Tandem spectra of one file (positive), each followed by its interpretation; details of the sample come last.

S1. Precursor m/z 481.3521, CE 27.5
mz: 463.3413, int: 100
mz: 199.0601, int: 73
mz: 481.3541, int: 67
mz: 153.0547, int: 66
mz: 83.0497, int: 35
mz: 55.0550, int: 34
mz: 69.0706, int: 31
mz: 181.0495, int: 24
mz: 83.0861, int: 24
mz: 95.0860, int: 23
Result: Likely formula C28H48O6 ([M+H]+, ion C28H49O6+). Confidence 0.81.
Fragment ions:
m/z 55.0550 C4H7+
m/z 69.0706 C5H9+
m/z 83.0497 C5H7O+
m/z 83.0861 C6H11+
m/z 95.0860 C7H11+
m/z 153.0547 C8H9O3+
m/z 181.0495 C9H9O4+
m/z 199.0601 C9H11O5+
m/z 463.3413 C28H47O5+ loss of H2O
m/z 481.3541 C28H49O6+ (precursor)

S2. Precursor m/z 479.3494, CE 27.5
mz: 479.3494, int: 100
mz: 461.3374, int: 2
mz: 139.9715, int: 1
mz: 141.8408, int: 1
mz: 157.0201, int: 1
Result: Tentative composition C30H48NaO3+.

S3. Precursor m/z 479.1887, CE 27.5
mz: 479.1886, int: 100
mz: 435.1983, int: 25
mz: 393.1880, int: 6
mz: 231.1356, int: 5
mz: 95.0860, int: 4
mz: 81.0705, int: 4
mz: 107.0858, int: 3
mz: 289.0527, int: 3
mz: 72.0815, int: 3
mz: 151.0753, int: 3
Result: Tentative composition C22H32NaO10+. Confidence 0.83.
Fragment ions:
m/z 81.0705 C6H9+
m/z 95.0860 C7H11+
m/z 107.0858 C8H11+
m/z 151.0753 C9H11O2+
m/z 231.1356 C13H20NaO2+
m/z 289.0527 C9H14NaO9+ loss of C13H18O
m/z 393.1880 C19H30NaO7+ loss of C3H2O3
m/z 435.1983 C21H32NaO8+ loss of CO2
m/z 479.1886 C22H32NaO10+ (precursor)

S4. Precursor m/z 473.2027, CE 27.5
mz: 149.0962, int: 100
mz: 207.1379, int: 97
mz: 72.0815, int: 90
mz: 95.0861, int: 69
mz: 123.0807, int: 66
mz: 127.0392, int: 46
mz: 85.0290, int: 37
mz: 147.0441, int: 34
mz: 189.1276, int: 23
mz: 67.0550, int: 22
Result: Mass differences fit C12H20O10 to 149.0962. Small ions: 149.0962 C10H13O+, 127.0392 C6H7O3+, 123.0807 C8H11O+, 95.0861 C7H11+, 85.0290 C4H5O2+.

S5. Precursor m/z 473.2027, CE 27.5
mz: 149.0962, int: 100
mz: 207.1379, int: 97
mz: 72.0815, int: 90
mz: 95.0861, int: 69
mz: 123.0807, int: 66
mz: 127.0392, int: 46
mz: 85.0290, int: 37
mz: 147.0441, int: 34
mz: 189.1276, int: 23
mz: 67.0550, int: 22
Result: Mass differences fit C12H20O10 to 149.0962. Small ions: 149.0962 C10H13O+, 127.0392 C6H7O3+, 123.0807 C8H11O+, 95.0861 C7H11+, 85.0290 C4H5O2+.

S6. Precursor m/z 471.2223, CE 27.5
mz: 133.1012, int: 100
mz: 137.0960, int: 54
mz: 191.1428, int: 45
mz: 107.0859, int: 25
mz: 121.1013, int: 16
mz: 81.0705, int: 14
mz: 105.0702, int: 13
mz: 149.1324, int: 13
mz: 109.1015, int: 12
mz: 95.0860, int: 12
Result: Likely formula C23H34O10 ([M+H]+, ion C23H35O10+). Confidence 0.85.
Fragment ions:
m/z 81.0705 C6H9+
m/z 95.0860 C7H11+
m/z 105.0702 C8H9+
m/z 107.0859 C8H11+
m/z 109.1015 C8H13+
m/z 121.1013 C9H13+
m/z 133.1012 C10H13+
m/z 137.0960 C9H13O+
m/z 149.1324 C11H17+
m/z 191.1428 C13H19O+

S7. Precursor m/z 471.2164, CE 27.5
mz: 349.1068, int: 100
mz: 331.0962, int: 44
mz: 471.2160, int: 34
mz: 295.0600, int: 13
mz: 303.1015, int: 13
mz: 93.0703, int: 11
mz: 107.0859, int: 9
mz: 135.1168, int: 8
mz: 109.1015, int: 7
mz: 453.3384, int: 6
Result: Tentative composition C30H31O5+. Confidence 0.73.
Fragment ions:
m/z 93.0703 C7H9+
m/z 107.0859 C8H11+
m/z 109.1015 C8H13+
m/z 135.1168 C10H15+
m/z 295.0600 C17H11O5+ loss of C13H20
m/z 303.1015 C20H15O3+ loss of C10H16O2
m/z 331.0962 C21H15O4+ loss of C9H16O
m/z 349.1068 C21H17O5+ loss of C9H14
m/z 471.2160 C30H31O5+ (precursor)

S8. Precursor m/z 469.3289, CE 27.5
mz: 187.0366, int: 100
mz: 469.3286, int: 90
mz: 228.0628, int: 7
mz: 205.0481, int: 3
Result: Tentative formulas, best first: C23H50O7P+ (score 0.51, explains 82%). Top candidate: [M+H]+ of C23H49O7P.

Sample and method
Species named by the depositors: Ormosia hosiei
Acquired on: Q Exactive
Title: Reference metabolome of Ormosia hosiei, several tissues, redundant spectra removed
